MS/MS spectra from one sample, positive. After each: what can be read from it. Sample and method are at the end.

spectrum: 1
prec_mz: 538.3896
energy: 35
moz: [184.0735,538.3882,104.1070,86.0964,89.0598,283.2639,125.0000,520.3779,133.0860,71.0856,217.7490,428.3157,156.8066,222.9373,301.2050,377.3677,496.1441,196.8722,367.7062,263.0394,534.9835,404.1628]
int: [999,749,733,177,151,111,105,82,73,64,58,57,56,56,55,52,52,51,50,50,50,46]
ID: Ion formula C27H57NO7P+; adduct and structure open. Likely class: Glycerophospholipids. Observed at 183 s.
Peak formulas, by exact mass: 71.0856 = C5H11+; 86.0964 = C5H12N+; 104.1070 = C5H14NO+; 125.0000 = C2H6O4P+; 184.0735 = C5H15NO4P+; 283.2639 = C18H35O2+; 520.3779 = C27H55NO6P+ loss of H2O; 538.3882 = C27H57NO7P+ precursor

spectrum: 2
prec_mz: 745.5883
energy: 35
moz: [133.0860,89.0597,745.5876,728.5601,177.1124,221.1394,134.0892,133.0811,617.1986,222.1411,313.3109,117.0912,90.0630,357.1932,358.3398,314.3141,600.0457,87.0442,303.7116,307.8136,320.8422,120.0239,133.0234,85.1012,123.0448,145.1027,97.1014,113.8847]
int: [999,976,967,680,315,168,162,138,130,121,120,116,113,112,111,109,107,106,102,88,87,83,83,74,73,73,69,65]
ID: Tentative composition C38H82NO12+. The selected precursor is its M+1 isotope peak. Observed at 182 s.

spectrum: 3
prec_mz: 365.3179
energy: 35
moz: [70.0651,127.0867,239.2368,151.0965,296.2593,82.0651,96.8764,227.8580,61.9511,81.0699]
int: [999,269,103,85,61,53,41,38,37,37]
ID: Candidate ion formulas, none certain: C22H41N2O2+, score 0.45. By mass alone: 151.0965 C6H15O4+, 127.0867 C6H11N2O+, 82.0651 C5H8N+, 70.0651 C4H8N+. Possible markers: 70.0651 (proline immonium). Observed at 183 s.

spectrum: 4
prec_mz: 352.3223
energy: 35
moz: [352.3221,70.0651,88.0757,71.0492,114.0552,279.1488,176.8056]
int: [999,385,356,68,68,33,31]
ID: Likely formula C22H41NO2 ([M+H]+, ion C22H42NO2+). Observed at 183 s.
Peak formulas, by exact mass: 70.0651 = C4H8N+; 71.0492 = C4H7O+; 88.0757 = C4H10NO+; 114.0552 = C5H8NO2+; 352.3221 = C22H42NO2+ precursor
Candidates for C22H41NO2 [M+H]+, with the chance of each: N-(4-oxobutyl)octadec-9-enamide, CCCCCCCCC=CCCCCCCCC(=O)NCCCC=O, p=12%; not listed, p=88%

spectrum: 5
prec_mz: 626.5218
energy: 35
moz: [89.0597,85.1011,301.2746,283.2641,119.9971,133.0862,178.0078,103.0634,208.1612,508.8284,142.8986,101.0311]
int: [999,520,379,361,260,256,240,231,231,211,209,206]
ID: Tentative composition C33H72NO9+. The call may need more than this one scan. Observed at 182 s.
Peak formulas, by exact mass: 85.1011 = C6H13+; 283.2641 = C18H35O2+; 301.2746 = C18H37O3+

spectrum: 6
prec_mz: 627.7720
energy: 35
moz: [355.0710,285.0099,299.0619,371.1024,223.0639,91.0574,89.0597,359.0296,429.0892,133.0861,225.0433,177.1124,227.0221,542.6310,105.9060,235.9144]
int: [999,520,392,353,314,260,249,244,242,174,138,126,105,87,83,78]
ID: Likely siloxane background ion. Observed at 183 s.

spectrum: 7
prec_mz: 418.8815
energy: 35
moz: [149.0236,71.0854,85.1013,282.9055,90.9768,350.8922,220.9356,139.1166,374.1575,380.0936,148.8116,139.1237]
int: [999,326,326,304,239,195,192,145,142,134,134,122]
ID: By mass alone: 85.1013 C6H13+, 71.0854 C5H11+. The spectrum may be mixed. Observed at 183 s.

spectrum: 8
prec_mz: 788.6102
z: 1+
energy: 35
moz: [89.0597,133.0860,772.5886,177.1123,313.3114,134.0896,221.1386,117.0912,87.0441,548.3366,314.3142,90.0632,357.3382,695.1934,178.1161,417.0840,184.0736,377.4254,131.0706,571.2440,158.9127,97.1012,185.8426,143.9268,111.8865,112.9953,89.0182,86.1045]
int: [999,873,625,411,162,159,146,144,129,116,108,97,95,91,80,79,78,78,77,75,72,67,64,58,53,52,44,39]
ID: Tentatively CCCCCCCCCCCCCCCCOCCOCCOCCOCCOCCOCCOCCOCCOCCOCCOCCOCCO or a related isomer (C40H82O13, [M+NH4]+). Observed at 182 s.
Peak formulas, by exact mass: 87.0441 = C4H7O2+; 89.0597 = C4H9O2+; 97.1012 = C7H13+; 117.0912 = C6H13O2+; 131.0706 = C6H11O3+; 177.1123 = C8H17O4+; 221.1386 = C10H21O5+; 313.3114 = C20H41O2+
Candidates for C40H82O13 [M+NH4]+, with the chance of each: CCCCCCCCCCCCCCCCOCCOCCOCCOCCOCCOCCOCCOCCOCCOCCOCCOCCO, p=52%; not listed, p=48%

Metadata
Source: Homo sapiens
Acquired on: Obitrap ID-X Tribrid
Sample: method: reversed-phase C18, positive ESI, lipidomics; decomposition stage: Fresh; clinical group: deceased body donor; time: 2-10 days (fresh, pre-placement); material: tibial bone
Title: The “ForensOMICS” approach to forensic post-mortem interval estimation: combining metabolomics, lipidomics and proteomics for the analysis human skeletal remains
